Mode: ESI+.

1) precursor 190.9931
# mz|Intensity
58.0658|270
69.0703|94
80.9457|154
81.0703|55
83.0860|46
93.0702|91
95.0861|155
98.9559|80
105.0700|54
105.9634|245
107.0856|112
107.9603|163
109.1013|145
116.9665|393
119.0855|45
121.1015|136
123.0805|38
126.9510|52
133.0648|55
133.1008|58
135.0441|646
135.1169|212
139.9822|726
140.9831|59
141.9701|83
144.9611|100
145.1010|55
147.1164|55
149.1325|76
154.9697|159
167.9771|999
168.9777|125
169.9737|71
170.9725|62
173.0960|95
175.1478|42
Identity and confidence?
Reads as inorganic or metal-containing ion. Estimated probability 0.80. Elutes at 390 s.

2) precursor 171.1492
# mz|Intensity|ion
55.0549|119|C4H7+
56.0501|42|C3H6N+
57.0342|583|C3H5O+
69.0703|50|C5H9+
72.0450|999|C3H6NO+ (loss of C6H13N)
83.0860|342|C6H11+ (loss of C3H8N2O)
86.0603|54|C4H8NO+ (loss of C5H11N)
87.0441|48|
88.9530|70|
89.0714|996|C3H9N2O+ (loss of C6H10)
89.9403|44|
90.9037|134|
97.0077|60|
100.1124|56|C6H14N+ (loss of C3H5NO)
104.0089|36|
105.0547|59|
112.0757|37|
118.0651|105|
122.0195|163|
126.0554|39|
130.0076|44|
130.9669|49|
131.0853|81|
131.9298|178|
132.0040|46|
132.0655|82|
132.0808|286|
144.0801|35|
145.0885|38|
146.0811|331|
148.0185|67|
148.9775|128|
149.9405|325|
150.0141|256|
159.1044|63|
171.1491|838|C9H19N2O+ precursor
What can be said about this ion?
Ion C9H19N2O+, likely [M+H]+ of C9H18N2O; structure open. Estimated probability 0.72. Elutes at 392 s.

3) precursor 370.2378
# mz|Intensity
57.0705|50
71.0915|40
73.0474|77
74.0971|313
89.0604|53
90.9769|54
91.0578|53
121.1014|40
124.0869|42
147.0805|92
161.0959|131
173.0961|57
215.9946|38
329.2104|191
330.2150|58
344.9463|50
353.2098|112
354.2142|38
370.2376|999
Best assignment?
Tentative composition C23H32NO3+. Elutes at 393 s.

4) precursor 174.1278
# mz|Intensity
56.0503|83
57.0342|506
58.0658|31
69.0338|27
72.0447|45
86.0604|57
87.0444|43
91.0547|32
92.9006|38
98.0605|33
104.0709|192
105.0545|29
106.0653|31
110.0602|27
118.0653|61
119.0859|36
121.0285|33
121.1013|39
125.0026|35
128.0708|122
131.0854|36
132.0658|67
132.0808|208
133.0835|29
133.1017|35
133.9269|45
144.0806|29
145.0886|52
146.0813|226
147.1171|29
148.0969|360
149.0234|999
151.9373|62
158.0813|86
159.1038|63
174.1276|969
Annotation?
Tentative composition C12H16N+. Some main peaks are unassigned, so the spectrum may be mixed. Elutes at 393 s.

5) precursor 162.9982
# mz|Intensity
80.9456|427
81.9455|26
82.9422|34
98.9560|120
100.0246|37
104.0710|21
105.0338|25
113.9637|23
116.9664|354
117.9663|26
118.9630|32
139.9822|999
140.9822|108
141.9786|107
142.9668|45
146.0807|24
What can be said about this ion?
Reads as inorganic or metal-containing ion. Estimated probability 0.80. Elutes at 396 s.

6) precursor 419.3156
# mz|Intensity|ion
57.0705|315|C4H9+
71.0862|456|C5H11+
74.0970|999|
80.9483|70|
85.1017|180|C6H13+
90.9770|86|
95.0855|44|C7H11+
133.8430|40|
149.0233|320|C8H5O3+
150.0275|50|
217.1617|41|
251.0139|48|
310.2688|42|
347.1845|46|
400.8051|43|
What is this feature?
The ion is C26H43O4+. Likely class: Benzene and substituted derivatives. Estimated probability 1.00. Elutes at 396 s.

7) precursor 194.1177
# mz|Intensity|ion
55.0549|27|
58.0658|268|C3H8N+
65.0981|28|
67.0548|30|
69.0704|42|C5H9+
70.0656|50|C4H8N+
81.0703|38|
82.9337|31|
83.9302|34|
89.0601|77|
93.0702|44|C7H9+
95.0861|60|C7H11+ (loss of C4H5NO2)
107.0494|46|C7H7O+ (loss of C4H9NO)
107.0857|95|C8H11+ (loss of C3H5NO2)
109.1013|76|C8H13+ (loss of C3H3NO2)
109.9593|123|
113.9406|29|
113.9640|41|
119.0854|37|
121.1013|49|C9H13+ (loss of C2H3NO2)
123.0812|31|
131.9512|47|
135.0441|999|C8H7O2+ (loss of C3H9N)
135.0806|32|
135.1167|66|C10H15+ (loss of CHNO2)
136.0475|79|
140.9520|45|
141.9702|138|
142.9806|38|
149.0599|40|C9H9O2+ (loss of C2H7N)
149.1322|46|
149.9613|43|
170.9738|65|
172.9779|35|
177.1629|36|
194.1175|966|C11H16NO2+ precursor
Identity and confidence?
Ion C11H16NO2+, likely [M+H]+ of C11H15NO2; structure open. Estimated probability 0.81. Elutes at 398 s.

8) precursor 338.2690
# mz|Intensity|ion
55.0548|46|C4H7+
60.0450|70|C2H6NO+
67.0549|246|C5H7+
69.0704|69|C5H9+
74.0971|210|C4H12N+
81.0335|37|
81.0705|299|C6H9+
83.0860|56|C6H11+
93.0699|42|C7H9+
95.0858|228|C7H11+
100.1124|345|C6H14N+
107.0860|51|C8H11+
109.1011|82|C8H13+
121.1012|42|C9H13+
123.1167|50|C9H15+
137.1327|53|C10H17+
163.1454|35|
173.1337|44|
296.2581|105|C18H34NO2+ (loss of C2H2O)
298.2162|47|
306.2786|999|
308.3012|43|
323.3046|113|
338.2673|209|C20H36NO3+ precursor
What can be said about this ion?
The ion is C20H36NO3+. Estimated probability 0.99. Elutes at 399 s.

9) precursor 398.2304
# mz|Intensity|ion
57.0707|47|C4H9+
74.0970|720|C4H12N+
80.9483|57|
89.0604|58|
96.9373|43|
98.1296|43|
121.9527|50|
143.1161|46|
398.2299|999|C22H33NNaO4+ precursor
What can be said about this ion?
Ion C22H33NNaO4+, likely [M+Na]+ of C22H33NO4; structure open. This scan alone may not settle the call. Estimated probability 0.81. Elutes at 399 s.

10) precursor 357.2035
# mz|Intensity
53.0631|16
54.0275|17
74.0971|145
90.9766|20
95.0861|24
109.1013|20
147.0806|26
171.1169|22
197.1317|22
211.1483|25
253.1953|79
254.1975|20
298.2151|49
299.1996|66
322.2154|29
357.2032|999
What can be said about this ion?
The ion is C20H30NaO4+. This scan alone may not settle the call. Elutes at 400 s.

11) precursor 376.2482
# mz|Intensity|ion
60.0451|479|C2H6NO+
60.0480|76|
74.0970|978|C4H12N+
75.1006|92|
81.0704|155|C6H9+
93.0700|100|C7H9+
95.0861|460|C7H11+
107.0857|123|C8H11+
109.1014|141|C8H13+
121.1013|195|C9H13+
133.1012|273|C10H13+
139.1125|104|C9H15O+
145.1022|135|C11H13+
147.1171|190|C11H15+
157.1006|121|C12H13+
159.1165|195|C12H15+
197.1326|202|C15H17+
201.1269|106|C14H17O+
209.8617|111|
211.1483|102|C16H19+
213.1642|226|C16H21+
222.8127|259|
225.1666|105|
229.1953|394|C17H25+
243.2123|128|
253.1949|440|C19H25+
254.1993|101|
271.2047|999|
272.2099|184|
299.1997|298|
316.2234|105|
317.2091|215|
330.2407|84|
376.2465|200|C22H34NO4+ precursor
What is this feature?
Tentative composition C22H34NO4+. Estimated probability 0.79. Elutes at 400 s.

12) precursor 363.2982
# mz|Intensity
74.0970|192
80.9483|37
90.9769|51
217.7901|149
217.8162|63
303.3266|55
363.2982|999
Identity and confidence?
The ion is C20H40N2NaO2+. Another ion of the same compound would help confirm this. Elutes at 400 s.

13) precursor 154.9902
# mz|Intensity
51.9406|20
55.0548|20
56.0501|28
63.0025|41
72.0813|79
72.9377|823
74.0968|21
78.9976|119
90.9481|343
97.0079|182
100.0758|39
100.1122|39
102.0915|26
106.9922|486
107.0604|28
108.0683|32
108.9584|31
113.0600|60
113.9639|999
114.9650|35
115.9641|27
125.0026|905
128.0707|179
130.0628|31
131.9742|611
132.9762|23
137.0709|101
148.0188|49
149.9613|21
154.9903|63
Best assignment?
Reads as iron adduct ion (FeC4H7N2O+). Estimated probability 0.90. Elutes at 401 s.

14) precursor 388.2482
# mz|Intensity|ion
57.0705|65|C4H9+
62.9825|73|
74.0971|617|C4H12N+
89.0402|55|
89.0601|101|
95.0855|73|C7H11+
107.0859|80|C8H11+
121.1013|134|C9H13+
124.9414|63|
135.0799|89|C9H11O+
147.0798|107|C10H11O+
149.0233|110|C8H5O3+
161.0957|114|C11H13O+
175.1113|61|C12H15O+
187.1111|347|C13H15O+
213.1269|91|C15H17O+
217.9498|273|
217.9760|115|
241.1954|102|C18H25+
251.1803|460|C19H23+
252.1808|121|
254.1660|141|C18H22O+•
269.1904|706|C19H25O+
270.1924|168|
303.3393|71|
311.1982|64|
329.1695|93|
329.2106|999|C21H29O3+ (loss of C2H5NO)
330.2141|259|
Annotation?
Tentative composition C23H34NO4+. Estimated probability 0.82. Elutes at 403 s.

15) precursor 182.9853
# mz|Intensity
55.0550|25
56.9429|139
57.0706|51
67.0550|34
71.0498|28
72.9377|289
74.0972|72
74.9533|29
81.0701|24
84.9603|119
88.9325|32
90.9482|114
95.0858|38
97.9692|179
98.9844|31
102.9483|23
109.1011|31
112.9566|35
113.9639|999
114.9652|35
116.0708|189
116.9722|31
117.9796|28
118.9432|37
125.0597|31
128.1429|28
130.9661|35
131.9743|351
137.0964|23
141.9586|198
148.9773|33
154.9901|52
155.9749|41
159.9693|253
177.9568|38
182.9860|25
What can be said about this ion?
Reads as inorganic or metal-containing ion. Estimated probability 0.80. Elutes at 404 s.

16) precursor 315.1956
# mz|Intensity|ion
74.0970|106|
81.0704|106|C6H9+
83.0496|109|C5H7O+
95.0859|111|C7H11+
107.0859|164|C8H11+
109.1016|111|C8H13+
121.1015|95|C9H13+
123.1167|121|C9H15+
133.1017|93|C10H13+
145.1009|124|C11H13+
159.1168|135|C12H15+
161.0964|124|C11H13O+
171.1171|118|C13H15+
175.1117|93|C12H15O+
185.1326|135|C14H17+
187.1120|112|C13H15O+
195.1160|102|
197.1333|112|C15H17+
209.1327|89|C16H17+
211.1479|87|C16H19+
213.1275|546|C15H17O+
214.1308|113|
215.1430|104|C15H19O+
219.1791|85|
227.1792|119|C17H23+ (loss of C3H4O3)
241.1949|170|C18H25+ (loss of C2H2O3)
251.1791|397|C19H23+ (loss of CH2O2 + H2O)
252.1832|131|
254.1666|184|C18H22O+•
259.1326|192|C16H19O3+ (loss of C4H8)
269.1896|787|C19H25O+ (loss of CH2O2)
270.1932|198|
271.2044|122|
287.1989|155|
297.1850|177|C20H25O2+ (loss of H2O)
315.1952|999|C20H27O3+ precursor
Which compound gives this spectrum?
Ion C20H27O3+, likely [M+H]+ of C20H26O3; structure open. Estimated probability 0.71. Elutes at 405 s.

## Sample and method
Source given for the study: environmental samples
Instrument: Q Exactive HF
Preparation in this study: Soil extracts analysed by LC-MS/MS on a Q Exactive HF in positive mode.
Sample: setting: forest; material: forest soil; method: positive mode LC-MS/MS, Q Exactive HF
Title: Tuebingen Forest Soil Meta-Metabolome
